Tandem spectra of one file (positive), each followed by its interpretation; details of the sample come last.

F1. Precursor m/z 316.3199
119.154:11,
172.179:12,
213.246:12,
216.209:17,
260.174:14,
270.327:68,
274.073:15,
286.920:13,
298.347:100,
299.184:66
Ion formula probably C19H42NO2+. RT 4061 s.

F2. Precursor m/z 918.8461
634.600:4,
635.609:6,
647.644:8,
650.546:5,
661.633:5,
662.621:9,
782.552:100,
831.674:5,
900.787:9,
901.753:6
Ion formula probably C58H112NO6+. RT 4056 s.

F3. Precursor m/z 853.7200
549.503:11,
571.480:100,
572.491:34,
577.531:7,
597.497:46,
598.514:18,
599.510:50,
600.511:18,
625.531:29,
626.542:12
Ion formula probably C53H98NaO6+. A better scan would help confirm this. Some main peaks are unassigned, so the spectrum may be mixed. RT 4051 s.

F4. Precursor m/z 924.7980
313.213:8,
577.533:97 = C41H69O+,
603.532:19 = C39H71O4+,
605.559:22,
623.516:10,
625.552:31 = C42H73O3+,
651.567:27 = C44H75O3+,
653.599:6,
889.894:5,
907.807:100
Ion formula probably C59H106NO6+. (p = 0.66). RT 4064 s.

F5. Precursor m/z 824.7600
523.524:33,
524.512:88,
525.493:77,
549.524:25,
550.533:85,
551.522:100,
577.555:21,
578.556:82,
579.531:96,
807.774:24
Ion formula probably C51H100NO6+. What was isolated is the M+2 isotope of that ion. RT 4047 s.

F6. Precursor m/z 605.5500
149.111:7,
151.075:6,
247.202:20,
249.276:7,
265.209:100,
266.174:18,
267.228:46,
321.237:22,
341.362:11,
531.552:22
The ion is C39H73O4+. A better scan would help confirm this. RT 4067 s.

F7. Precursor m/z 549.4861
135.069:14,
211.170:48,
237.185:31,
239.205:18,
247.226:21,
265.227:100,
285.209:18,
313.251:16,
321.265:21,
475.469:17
The ion is C35H65O4+. A better scan would help confirm this. RT 4045 s.

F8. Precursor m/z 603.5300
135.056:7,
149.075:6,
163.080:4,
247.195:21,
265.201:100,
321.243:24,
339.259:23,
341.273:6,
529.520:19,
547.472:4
The ion is C39H71O4+. A better scan would help confirm this. Some main peaks are unassigned, so the spectrum may be mixed. RT 4040 s.

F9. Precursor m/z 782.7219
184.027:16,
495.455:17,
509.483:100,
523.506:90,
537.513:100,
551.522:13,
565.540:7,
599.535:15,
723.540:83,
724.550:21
The ion is C48H96NO6+. RT 4032 s.

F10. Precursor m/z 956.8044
609.559:21 = C42H73O2+,
611.551:49 = C45H71+,
625.630:20 = C44H81O+,
626.544:51 = C45H70O+•,
652.613:8,
673.516:51 = C45H69O4+,
674.528:100 = C45H70O4+•,
675.596:8,
699.574:11,
939.928:58
Ion formula probably C63H106NO5+. A better scan would help confirm this. (p = 0.72). RT 4039 s.

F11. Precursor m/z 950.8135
313.217:8 = C21H29O2+,
577.546:22,
603.549:99 = C43H71O+,
629.617:10,
649.525:11 = C39H71NO6+•,
651.542:45 = C39H73NO6+•,
653.578:8,
677.573:9,
915.904:8,
933.833:100
Ion formula probably C61H108NO6+. (p = 0.77). RT 4066 s.

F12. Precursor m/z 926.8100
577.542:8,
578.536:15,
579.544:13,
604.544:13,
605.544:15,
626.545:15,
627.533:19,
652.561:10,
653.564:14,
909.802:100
Ion formula probably C59H106NO6+. What was isolated is the M+2 isotope of that ion. RT 4026 s.

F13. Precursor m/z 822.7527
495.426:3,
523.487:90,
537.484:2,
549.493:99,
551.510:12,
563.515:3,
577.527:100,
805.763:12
The ion is C51H100NO6+. RT 4038 s.

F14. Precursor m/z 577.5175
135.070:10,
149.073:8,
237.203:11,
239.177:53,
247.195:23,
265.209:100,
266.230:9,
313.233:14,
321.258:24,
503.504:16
The ion is C37H69O4+. A better scan would help confirm this. RT 4044 s.

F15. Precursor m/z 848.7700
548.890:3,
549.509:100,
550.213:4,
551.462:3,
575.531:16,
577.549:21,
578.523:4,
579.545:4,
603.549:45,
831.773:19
The ion is C53H102NO6+. A better scan would help confirm this. RT 4028 s.

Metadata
Organism: Homo sapiens
Mass spectrometer: LTQ Orbitrap Velos
Preparation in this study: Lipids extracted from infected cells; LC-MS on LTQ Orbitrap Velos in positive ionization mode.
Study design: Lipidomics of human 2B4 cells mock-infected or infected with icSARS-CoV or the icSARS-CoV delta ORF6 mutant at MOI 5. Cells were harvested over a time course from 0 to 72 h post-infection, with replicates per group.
Run details: treatment: icSARS-CoV delta ORF6 mutant infection; strain: 2B4; method: lipidomics, positive ionization, LTQ Orbitrap Velos; dose: MOI 5; material: cells; time: 36 h post-infection
Dataset: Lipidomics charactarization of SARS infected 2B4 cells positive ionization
Keywords: proteomics
Repository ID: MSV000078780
